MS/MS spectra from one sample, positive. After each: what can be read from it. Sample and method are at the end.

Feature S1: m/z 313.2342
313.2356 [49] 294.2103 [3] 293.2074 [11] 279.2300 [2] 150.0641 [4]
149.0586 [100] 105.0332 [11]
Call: Ion formula probably C16H34NaO4+. This ion alone may not settle the call. Retention 334 s.

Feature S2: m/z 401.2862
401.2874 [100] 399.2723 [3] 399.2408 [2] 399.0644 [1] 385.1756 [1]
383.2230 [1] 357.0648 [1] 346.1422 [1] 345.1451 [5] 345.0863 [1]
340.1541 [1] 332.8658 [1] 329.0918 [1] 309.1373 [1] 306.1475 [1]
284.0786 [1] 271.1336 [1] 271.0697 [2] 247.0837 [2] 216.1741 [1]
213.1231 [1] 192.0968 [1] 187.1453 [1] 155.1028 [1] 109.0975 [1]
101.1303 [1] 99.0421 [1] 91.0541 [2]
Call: Ion formula probably C20H42NaO6+. This ion alone may not settle the call. Retention 335 s.

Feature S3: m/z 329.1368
164.0799 [10] 163.0745 [100][C10H11O2+] 150.0639 [7] 149.0592 [68][C9H9O2+] 121.0309 [2]
120.0509 [5] 119.0473 [53] 105.0341 [3]
Call: Likely formula C19H20O5 ([M+H]+, ion C19H21O5+). A better scan would help confirm this. Estimated probability 0.71. Retention 336 s.

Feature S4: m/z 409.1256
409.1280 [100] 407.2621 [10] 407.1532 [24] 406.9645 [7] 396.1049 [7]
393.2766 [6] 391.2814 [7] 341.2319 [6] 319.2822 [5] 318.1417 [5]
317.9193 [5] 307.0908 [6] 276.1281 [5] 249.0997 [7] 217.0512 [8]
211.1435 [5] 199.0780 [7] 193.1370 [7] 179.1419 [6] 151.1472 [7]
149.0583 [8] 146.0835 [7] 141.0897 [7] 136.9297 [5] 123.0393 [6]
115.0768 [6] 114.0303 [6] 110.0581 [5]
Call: Ion formula probably C21H22NaO7+. A better scan would help confirm this. Retention 338 s.

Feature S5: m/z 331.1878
331.1861 [37][precursor] 164.0775 [5] 163.0751 [10][C10H11O2+] 150.0615 [11] 149.0586 [100][C9H9O2+]
148.9709 [2] 119.0474 [9][C6H8NaO+] 95.0483 [2]
Call: Ion formula probably C18H28NaO4+. A better scan would help confirm this. Estimated probability 0.81. Retention 339 s.

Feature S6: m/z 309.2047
309.2055 [6][precursor] 298.1648 [4] 293.2141 [10] 291.2581 [5] 291.1955 [9][C18H27O3+ loss of H2O]
291.1546 [3] 263.2141 [3] 207.1382 [9][C13H19O2+] 195.0094 [3] 194.1239 [15]
193.1220 [100][C12H17O2+] 175.1440 [2] 171.1772 [2] 153.0917 [2] 153.0548 [3]
145.1021 [4] 133.0685 [3] 131.0855 [2] 129.1018 [3] 129.0640 [3]
125.0961 [10][C8H13O+] 123.0469 [6] 113.0944 [6] 107.0828 [4] 105.0278 [2]
99.0770 [3] 93.0662 [3] 81.0695 [6][C6H9+]
Call: The ion is C18H29O4+. A better scan would help confirm this. Estimated probability 0.94. Retention 339 s.

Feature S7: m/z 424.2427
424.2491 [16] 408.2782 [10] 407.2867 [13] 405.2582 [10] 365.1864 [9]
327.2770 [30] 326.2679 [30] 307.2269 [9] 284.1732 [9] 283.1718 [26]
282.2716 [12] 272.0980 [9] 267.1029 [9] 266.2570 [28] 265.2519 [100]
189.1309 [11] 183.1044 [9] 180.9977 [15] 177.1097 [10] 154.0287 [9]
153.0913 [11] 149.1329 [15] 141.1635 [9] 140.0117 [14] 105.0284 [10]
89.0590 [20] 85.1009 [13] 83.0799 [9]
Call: By mass alone: 149.1329 C11H17+, 141.1635 C10H21+, 89.0590 C4H9O2+, 85.1009 C6H13+. Retention 339 s.

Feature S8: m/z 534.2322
532.3643 [3] 532.3193 [2] 531.3723 [4] 517.2111 [2] 351.1412 [8]
308.1240 [3] 307.1151 [24] 193.0844 [19] 150.0599 [8] 149.0585 [100][C9H9O2+]
105.0328 [4]
Call: Ion formula probably C27H36NO10+. This ion alone may not settle the call. Estimated probability 0.81. Retention 340 s.

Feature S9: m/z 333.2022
333.2014 [52][precursor] 331.2098 [4] 331.1840 [7] 295.0640 [2] 291.8978 [2]
282.0923 [2] 219.2104 [2] 180.1350 [3] 150.0626 [14] 149.0590 [100][C9H9O2+]
122.0664 [2] 105.0330 [8][C7H5O+]
Call: Ion formula probably C18H30NaO4+. This ion alone may not settle the call. Estimated probability 0.62. Retention 340 s.

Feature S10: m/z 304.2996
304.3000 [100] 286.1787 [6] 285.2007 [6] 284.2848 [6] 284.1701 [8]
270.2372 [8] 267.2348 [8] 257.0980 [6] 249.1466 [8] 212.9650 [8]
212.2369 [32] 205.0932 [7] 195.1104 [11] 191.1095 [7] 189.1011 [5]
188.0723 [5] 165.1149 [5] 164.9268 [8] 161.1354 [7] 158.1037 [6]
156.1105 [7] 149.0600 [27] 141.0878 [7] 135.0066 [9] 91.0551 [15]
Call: The ion is C21H38N+. Retention 340 s.

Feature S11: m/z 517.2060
351.1426 [4][C18H23O7+] 308.1132 [2] 307.1178 [9][C16H19O6+] 194.0902 [4] 193.0849 [22][C11H13O3+]
150.0632 [13] 149.0591 [100][C9H9O2+] 105.0317 [5]
Call: Ion formula probably C27H33O10+. Class: Benzene and substituted derivatives. Estimated probability 0.90. Retention 341 s.
Chance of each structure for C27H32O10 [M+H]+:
- O=C(CCCC(=O)OCCOCCOC(=O)c1ccccc1)OCCOCCOC(=O)c1ccccc1 (in silico), p=15%
- CC(C)(C(=O)OCCOCCOC(=O)c1ccccc1)C(=O)OCCOCCOC(=O)c1ccccc1 (in silico), p=3%
- none of these, p=82%

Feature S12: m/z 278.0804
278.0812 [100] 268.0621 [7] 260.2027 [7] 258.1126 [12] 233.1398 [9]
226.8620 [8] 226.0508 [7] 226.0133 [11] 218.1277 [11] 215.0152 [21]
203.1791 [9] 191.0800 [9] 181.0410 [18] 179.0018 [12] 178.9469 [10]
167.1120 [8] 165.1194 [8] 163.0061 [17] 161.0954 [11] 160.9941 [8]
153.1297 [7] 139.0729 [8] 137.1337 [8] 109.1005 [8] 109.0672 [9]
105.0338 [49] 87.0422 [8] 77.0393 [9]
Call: By mass alone: 77.0393 C6H5+. Retention 341 s.

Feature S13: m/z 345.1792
345.1807 [100][precursor] 338.2621 [1] 323.0423 [1] 309.2492 [1] 308.2868 [1]
308.2695 [1] 307.0505 [1] 293.0919 [1] 289.2570 [1] 289.1174 [7][C15H17N2O4+ loss of C4H8]
279.1705 [1] 262.1851 [1] 257.0437 [1] 233.0566 [2][C11H9N2O4+] 223.1686 [1]
215.0459 [2][C11H7N2O3+] 210.9690 [1] 177.0868 [1] 164.0775 [6] 163.0744 [30][C10H11O2+]
158.9798 [1] 153.1347 [1] 149.0568 [3] 135.1238 [1] 127.0739 [1]
119.0461 [1] 105.0283 [2] 99.0803 [1][C6H11O+]
Call: The ion is C19H25N2O4+. A better scan would help confirm this. Estimated probability 0.93. Retention 341 s.

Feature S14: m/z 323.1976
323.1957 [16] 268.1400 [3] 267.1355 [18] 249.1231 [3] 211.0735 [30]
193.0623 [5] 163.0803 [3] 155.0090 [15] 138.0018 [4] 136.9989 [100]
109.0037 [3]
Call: Candidate ion formulas, none certain: C15H32O5P+ 0.48; C17H27N2O4+ 0.09. Mass differences fit C4H8 to 267.1355. Retention 342 s.

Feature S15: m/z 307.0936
307.0935 [100][precursor] 305.3677 [1] 305.2990 [2] 305.2376 [1] 305.2056 [1]
305.1577 [1] 296.1592 [1] 291.2555 [4] 291.1958 [7] 289.1831 [1]
283.1295 [1] 267.1701 [1] 261.1115 [1] 251.1772 [1] 240.0695 [1]
193.1228 [2] 179.1083 [3] 175.1451 [1] 171.0994 [1] 165.0901 [5][C10H13O2+]
164.0757 [5] 163.0742 [28][C10H11O2+] 151.0971 [2] 125.0999 [1] 109.0832 [1]
105.0331 [6][C7H5O+] 89.0828 [1] 85.1004 [1]
Call: Ion formula probably C17H16NaO4+. Estimated probability 0.69. Retention 342 s.
Chance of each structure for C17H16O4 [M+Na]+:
- CC(COC(=O)c1ccccc1)OC(=O)c1ccccc1, p=32%
- 3-benzoyloxypropyl benzoate, O=C(OCCCOC(=O)c1ccccc1)c1ccccc1, p=7%
- none of these, p=61%

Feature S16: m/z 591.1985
589.3314 [14] 588.4078 [10] 588.3316 [6] 573.3372 [6] 377.2247 [5]
345.1909 [6] 337.0991 [6] 326.0370 [6] 323.1942 [7] 308.1013 [28][C17H17NaO4+•]
307.0929 [100][C17H16NaO4+] 275.1255 [7][C14H20NaO4+] 268.1307 [6] 267.1528 [7] 261.1115 [10][C15H17O4+]
251.1320 [10] 243.1486 [7] 233.1574 [6] 232.0847 [6] 229.0753 [7]
188.0969 [6] 186.0733 [6] 177.1264 [6][C12H17O+] 163.0664 [6] 159.0855 [7]
149.1318 [5][C11H17+] 148.1252 [6] 89.0617 [6]
Call: The ion is C34H32NaO8+. A better scan would help confirm this. Estimated probability 0.97. Retention 343 s.

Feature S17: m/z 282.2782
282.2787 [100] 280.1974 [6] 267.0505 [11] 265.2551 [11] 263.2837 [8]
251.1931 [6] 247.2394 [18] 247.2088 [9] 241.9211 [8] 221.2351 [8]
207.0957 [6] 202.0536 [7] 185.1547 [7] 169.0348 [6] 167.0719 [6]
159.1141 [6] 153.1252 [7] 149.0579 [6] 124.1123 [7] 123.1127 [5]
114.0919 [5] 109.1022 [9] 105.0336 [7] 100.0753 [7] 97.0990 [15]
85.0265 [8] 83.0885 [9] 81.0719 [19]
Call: Ion formula probably C18H36NO+. Retention 345 s.

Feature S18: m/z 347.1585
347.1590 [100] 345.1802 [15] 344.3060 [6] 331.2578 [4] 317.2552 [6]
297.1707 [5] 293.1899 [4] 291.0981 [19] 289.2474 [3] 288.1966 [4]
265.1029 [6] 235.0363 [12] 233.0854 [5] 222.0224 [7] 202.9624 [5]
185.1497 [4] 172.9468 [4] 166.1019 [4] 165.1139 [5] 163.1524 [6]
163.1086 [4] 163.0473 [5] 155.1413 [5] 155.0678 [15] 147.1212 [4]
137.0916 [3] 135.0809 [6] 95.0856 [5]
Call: Ion formula probably C14H29NaO6P+. A better scan would help confirm this. Retention 345 s.

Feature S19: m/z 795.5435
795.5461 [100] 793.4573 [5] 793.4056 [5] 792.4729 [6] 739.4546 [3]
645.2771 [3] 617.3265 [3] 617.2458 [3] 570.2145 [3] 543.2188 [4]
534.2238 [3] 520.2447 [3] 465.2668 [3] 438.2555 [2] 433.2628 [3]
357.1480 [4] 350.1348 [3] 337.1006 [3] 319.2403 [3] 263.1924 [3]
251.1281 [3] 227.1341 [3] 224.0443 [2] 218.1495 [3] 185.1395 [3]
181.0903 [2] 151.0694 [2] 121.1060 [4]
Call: The ion is C39H80NaO14+. This ion alone may not settle the call. Retention 345 s.

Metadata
Organism or sample type: Homo sapiens
Instrument: maXis
Study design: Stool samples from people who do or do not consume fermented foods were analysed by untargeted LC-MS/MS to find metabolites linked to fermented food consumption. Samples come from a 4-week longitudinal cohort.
Material: feces
Data set: Danone fermentation study
